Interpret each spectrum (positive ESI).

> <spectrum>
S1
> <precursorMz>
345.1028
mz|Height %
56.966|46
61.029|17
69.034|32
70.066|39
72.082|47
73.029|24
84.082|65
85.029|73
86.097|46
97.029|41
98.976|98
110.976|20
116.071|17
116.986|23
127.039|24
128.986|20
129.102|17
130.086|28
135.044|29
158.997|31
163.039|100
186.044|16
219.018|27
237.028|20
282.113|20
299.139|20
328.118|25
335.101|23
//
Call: Fragments with one fitting formula: 130.086 C6H12NO2+, 129.102 C6H13N2O+, 127.039 C6H7O3+, 116.071 C5H10NO2+, 97.029 C5H5O2+, 86.097 C5H12N+, 85.029 C4H5O2+, 84.082 C5H10N+. Possible markers: 86.097 (leucine or isoleucine immonium), 84.082 (lysine or pipecolate immonium). CE 27.5.

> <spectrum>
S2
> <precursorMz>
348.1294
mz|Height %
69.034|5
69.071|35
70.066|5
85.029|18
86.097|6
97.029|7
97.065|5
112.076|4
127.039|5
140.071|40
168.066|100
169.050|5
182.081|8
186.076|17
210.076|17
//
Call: Likely formula C14H21NO9 ([M+H]+, ion C14H22NO9+). CE 27.5.
Peak formulas, by exact mass: 210.076 C10H12NO4+; 186.076 C8H12NO4+; 182.081 C9H12NO3+; 169.050 C8H9O4+; 168.066 C8H10NO3+; 140.071 C7H10NO2+; 127.039 C6H7O3+; 112.076 C6H10NO+; 97.065 C6H9O+; 97.029 C5H5O2+; 86.097 C5H12N+; 85.029 C4H5O2+; 70.066 C4H8N+; 69.071 C5H9+; 69.034 C4H5O+

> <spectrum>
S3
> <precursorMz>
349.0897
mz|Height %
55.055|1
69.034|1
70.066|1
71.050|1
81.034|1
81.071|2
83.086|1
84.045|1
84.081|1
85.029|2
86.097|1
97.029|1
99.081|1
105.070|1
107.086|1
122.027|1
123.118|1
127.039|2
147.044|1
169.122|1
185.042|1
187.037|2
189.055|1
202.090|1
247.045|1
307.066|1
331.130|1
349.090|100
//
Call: Losses from the precursor: C6H10O5 to 187.037. Fragments with one fitting formula: 127.039 C6H7O3+, 123.118 C9H15+, 107.086 C8H11+, 105.070 C8H9+, 99.081 C6H11O+, 97.029 C5H5O2+, 86.097 C5H12N+, 85.029 C4H5O2+, 84.081 C5H10N+, 84.045 C4H6NO+, 83.086 C6H11+, 81.071 C6H9+, 81.034 C5H5O+, 71.050 C4H7O+, 70.066 C4H8N+. Possible markers: 86.097 (leucine or isoleucine immonium), 84.081 (lysine or pipecolate immonium), 84.045 (glutamate or glutamine fragment). CE 27.5.

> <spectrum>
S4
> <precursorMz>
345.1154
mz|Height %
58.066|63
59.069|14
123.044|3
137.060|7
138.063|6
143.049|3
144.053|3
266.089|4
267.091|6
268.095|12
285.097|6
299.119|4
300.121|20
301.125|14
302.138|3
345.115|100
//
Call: Losses from the precursor: CO2 to 301.125. Fragments with one fitting formula: 123.044 C7H7O2+. CE 27.5.

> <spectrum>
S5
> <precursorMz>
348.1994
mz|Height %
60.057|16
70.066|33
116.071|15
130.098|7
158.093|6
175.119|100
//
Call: Best ion formula, uncertain: C12H26N7O5+. CE 27.5.
Peak formulas, by exact mass: 175.119 C6H15N4O2+; 158.093 C6H12N3O2+; 130.098 C5H12N3O+; 116.071 C5H10NO2+; 70.066 C4H8N+

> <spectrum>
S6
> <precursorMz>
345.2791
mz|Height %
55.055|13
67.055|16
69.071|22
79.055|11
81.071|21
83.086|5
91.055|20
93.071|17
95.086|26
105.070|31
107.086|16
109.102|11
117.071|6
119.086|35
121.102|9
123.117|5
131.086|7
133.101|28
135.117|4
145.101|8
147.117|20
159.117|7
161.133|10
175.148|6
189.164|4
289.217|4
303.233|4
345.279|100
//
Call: Tentatively the lipid FA 22:4;O methyl ester (C23H38O3, [M+H-H2O]+). CE 27.5.
Peak formulas, by exact mass: 345.279 precursor; 303.233 C20H31O2+ (loss of C3H6); 289.217 C19H29O2+ (loss of C4H8); 189.164 C14H21+; 175.148 C13H19+; 161.133 C12H17+; 159.117 C12H15+; 147.117 C11H15+; 145.101 C11H13+; 135.117 C10H15+; 133.101 C10H13+; 131.086 C10H11+; 123.117 C9H15+; 121.102 C9H13+; 119.086 C9H11+; 117.071 C9H9+; 109.102 C8H13+; 107.086 C8H11+; 105.070 C8H9+; 95.086 C7H11+; 93.071 C7H9+; 91.055 C7H7+; 83.086 C6H11+; 81.071 C6H9+; 79.055 C6H7+; 69.071 C5H9+; 67.055 C5H7+; 55.055 C4H7+

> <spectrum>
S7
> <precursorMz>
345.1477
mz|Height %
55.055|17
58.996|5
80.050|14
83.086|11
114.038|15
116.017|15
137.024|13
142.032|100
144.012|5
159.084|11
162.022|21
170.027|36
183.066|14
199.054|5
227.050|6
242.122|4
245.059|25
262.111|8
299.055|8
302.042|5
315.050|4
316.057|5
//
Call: Best ion formula, uncertain: C15H25N2O5S+. CE 27.5.
Peak formulas, by exact mass: 262.111 C11H20NO4S+ (loss of C4H5NO); 245.059 C9H13N2O4S+; 242.122 C12H20NO2S+; 227.050 C9H11N2O3S+; 199.054 C8H11N2O2S+; 183.066 C9H11O4+; 170.027 C7H8NO2S+; 162.022 C5H8NO3S+; 159.084 C8H15OS+; 144.012 C5H6NO2S+; 142.032 C6H8NOS+; 137.024 C7H5O3+; 116.017 C4H6NOS+; 114.038 C5H8NS+; 83.086 C6H11+; 80.050 C5H6N+; 58.996 C2H3S+; 55.055 C4H7+

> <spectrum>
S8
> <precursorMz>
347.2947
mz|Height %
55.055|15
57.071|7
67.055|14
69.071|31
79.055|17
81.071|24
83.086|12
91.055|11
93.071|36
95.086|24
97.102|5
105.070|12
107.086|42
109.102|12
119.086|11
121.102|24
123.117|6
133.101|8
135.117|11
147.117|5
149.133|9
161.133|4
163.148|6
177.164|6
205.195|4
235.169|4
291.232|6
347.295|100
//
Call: Probably FA 23:4, C23H38O2, as [M+H]+. CE 27.5.
Peak formulas, by exact mass: 347.295 precursor; 291.232 C19H31O2+ (loss of C4H8); 235.169 C15H23O2+; 205.195 C15H25+; 177.164 C13H21+; 163.148 C12H19+; 161.133 C12H17+; 149.133 C11H17+; 147.117 C11H15+; 135.117 C10H15+; 133.101 C10H13+; 123.117 C9H15+; 121.102 C9H13+; 119.086 C9H11+; 109.102 C8H13+; 107.086 C8H11+; 105.070 C8H9+; 97.102 C7H13+; 95.086 C7H11+; 93.071 C7H9+; 91.055 C7H7+; 83.086 C6H11+; 81.071 C6H9+; 79.055 C6H7+; 69.071 C5H9+; 67.055 C5H7+; 57.071 C4H9+; 55.055 C4H7+

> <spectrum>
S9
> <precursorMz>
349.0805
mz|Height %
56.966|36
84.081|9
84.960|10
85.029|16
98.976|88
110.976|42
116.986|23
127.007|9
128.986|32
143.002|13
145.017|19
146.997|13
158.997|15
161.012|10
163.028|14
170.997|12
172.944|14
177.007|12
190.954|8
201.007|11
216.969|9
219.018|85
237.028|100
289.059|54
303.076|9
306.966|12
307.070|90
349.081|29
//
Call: Reads as calcium adduct ion (CaC12H21O9+). CE 27.5.

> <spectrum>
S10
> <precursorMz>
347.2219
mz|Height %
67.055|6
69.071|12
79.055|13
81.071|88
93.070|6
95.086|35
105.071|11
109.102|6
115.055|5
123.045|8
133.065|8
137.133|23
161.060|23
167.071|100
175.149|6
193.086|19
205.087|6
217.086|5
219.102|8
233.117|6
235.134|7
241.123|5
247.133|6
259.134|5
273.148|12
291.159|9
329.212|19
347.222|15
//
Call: [M+H]+ of C21H30O4; probably COc1cc(C=CCO)cc(OC)c1OCC=C(C)CCC=C(C)C or a near isomer. CE 27.5.
Peak formulas, by exact mass: 347.222 precursor; 329.212 C21H29O3+ (loss of H2O); 273.148 C17H21O3+ (loss of C4H10O); 259.134 C16H19O3+ (loss of C5H12O); 247.133 C15H19O3+; 235.134 C14H19O3+; 233.117 C14H17O3+; 219.102 C13H15O3+; 217.086 C13H13O3+; 205.087 C12H13O3+; 193.086 C11H13O3+; 175.149 C13H19+; 167.071 C9H11O3+; 161.060 C10H9O2+; 137.133 C10H17+; 133.065 C9H9O+; 123.045 C7H7O2+; 115.055 C9H7+; 109.102 C8H13+; 105.071 C8H9+; 95.086 C7H11+; 93.070 C7H9+; 81.071 C6H9+; 79.055 C6H7+; 69.071 C5H9+; 67.055 C5H7+
Candidates for C21H30O4 [M+H]+, with the chance of each: COc1cc(C=CCO)cc(OC)c1OCC=C(C)CCC=C(C)C 0.50; other 0.50

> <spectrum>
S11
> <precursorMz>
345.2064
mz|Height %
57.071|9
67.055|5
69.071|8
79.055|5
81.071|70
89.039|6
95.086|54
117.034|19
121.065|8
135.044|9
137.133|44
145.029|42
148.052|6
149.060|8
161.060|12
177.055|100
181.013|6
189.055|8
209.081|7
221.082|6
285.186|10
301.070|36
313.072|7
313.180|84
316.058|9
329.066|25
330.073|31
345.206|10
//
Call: Likely formula C21H28O4 ([M+H]+, ion C21H29O4+). CE 27.5.
Peak formulas, by exact mass: 345.206 precursor; 313.180 C20H25O3+ (loss of CH4O); 285.186 C19H25O2+ (loss of C2H4O2); 221.082 C12H13O4+; 209.081 C11H13O4+; 189.055 C11H9O3+; 177.055 C10H9O3+; 161.060 C10H9O2+; 149.060 C9H9O2+; 145.029 C9H5O2+; 137.133 C10H17+; 135.044 C8H7O2+; 121.065 C8H9O+; 117.034 C8H5O+; 95.086 C7H11+; 89.039 C7H5+; 81.071 C6H9+; 79.055 C6H7+; 69.071 C5H9+; 67.055 C5H7+; 57.071 C4H9+
Candidates for C21H28O4 [M+H]+, with the chance of each: COC(=O)C=Cc1ccc(OCC=C(C)CCC=C(C)C)c(OC)c1 0.41; methyl (E)-3-(4-dec-1-ynoxy-3-methoxyphenyl)prop-2-enoate, CCCCCCCCC#COc1ccc(C=CC(=O)OC)cc1OC 0.05; other 0.54

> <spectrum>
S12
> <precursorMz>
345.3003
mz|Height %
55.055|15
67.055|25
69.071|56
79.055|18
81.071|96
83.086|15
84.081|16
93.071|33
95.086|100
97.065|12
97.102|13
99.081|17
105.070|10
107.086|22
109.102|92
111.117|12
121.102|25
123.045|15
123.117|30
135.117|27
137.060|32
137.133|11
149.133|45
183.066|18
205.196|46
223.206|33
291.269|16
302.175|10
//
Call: Losses from the precursor: 3 H2O to 291.269. Fragments with one fitting formula: 137.133 C10H17+, 135.117 C10H15+, 123.117 C9H15+, 123.045 C7H7O2+, 121.102 C9H13+, 111.117 C8H15+, 109.102 C8H13+, 107.086 C8H11+, 105.070 C8H9+, 99.081 C6H11O+, 97.102 C7H13+, 97.065 C6H9O+, 95.086 C7H11+, 93.071 C7H9+, 84.081 C5H10N+, 79.055 C6H7+. Possible markers: 84.081 (lysine or pipecolate immonium). CE 27.5.

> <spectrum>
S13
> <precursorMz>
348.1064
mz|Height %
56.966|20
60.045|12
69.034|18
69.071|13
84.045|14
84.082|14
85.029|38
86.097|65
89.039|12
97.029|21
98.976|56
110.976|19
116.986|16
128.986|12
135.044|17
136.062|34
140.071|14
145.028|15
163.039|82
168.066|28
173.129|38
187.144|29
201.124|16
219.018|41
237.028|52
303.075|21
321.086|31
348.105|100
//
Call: Losses from the precursor: C8H13NO5 to 145.028. Fragments with one fitting formula: 173.129 C8H17N2O2+, 168.066 C8H10NO3+, 140.071 C7H10NO2+, 136.062 C5H6N5+, 97.029 C5H5O2+, 89.039 C7H5+, 86.097 C5H12N+, 85.029 C4H5O2+, 84.045 C4H6NO+. Possible markers: 136.062 (protonated adenine), 86.097 (leucine or isoleucine immonium), 84.045 (glutamate or glutamine fragment). CE 27.5.

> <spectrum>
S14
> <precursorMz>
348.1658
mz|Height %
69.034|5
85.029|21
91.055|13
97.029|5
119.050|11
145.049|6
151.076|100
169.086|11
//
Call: [M+NH4]+ of C15H22O8; probably COc1cc(CCO)ccc1OC1OC(CO)C(O)C(O)C1O or a near isomer. CE 27.5.
Peak formulas, by exact mass: 169.086 C9H13O3+; 151.076 C9H11O2+; 145.049 C6H9O4+; 119.050 C8H7O+; 97.029 C5H5O2+; 91.055 C7H7+; 85.029 C4H5O2+; 69.034 C4H5O+
Candidates for C15H22O8 [M+NH4]+, with the chance of each: COc1cc(CCO)ccc1OC1OC(CO)C(O)C(O)C1O 0.11; COc1cc(CCOC2OC(CO)C(O)C(O)C2O)ccc1O 0.08; COc1ccc(CCO)cc1OC1OC(CO)C(O)C(O)C1O (in silico) 0.03; other 0.78

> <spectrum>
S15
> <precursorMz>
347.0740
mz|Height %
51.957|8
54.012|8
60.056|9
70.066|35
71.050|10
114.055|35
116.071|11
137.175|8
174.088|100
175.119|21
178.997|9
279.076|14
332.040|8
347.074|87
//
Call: Fragments with one fitting formula: 174.088 C6H12N3O3+, 116.071 C5H10NO2+, 114.055 C5H8NO2+, 71.050 C4H7O+, 70.066 C4H8N+. Possible markers: 70.066 (proline immonium). CE 27.5.

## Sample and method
Organism listed for the study: Zanthoxylum armatum
Instrument: Q Exactive
Dataset: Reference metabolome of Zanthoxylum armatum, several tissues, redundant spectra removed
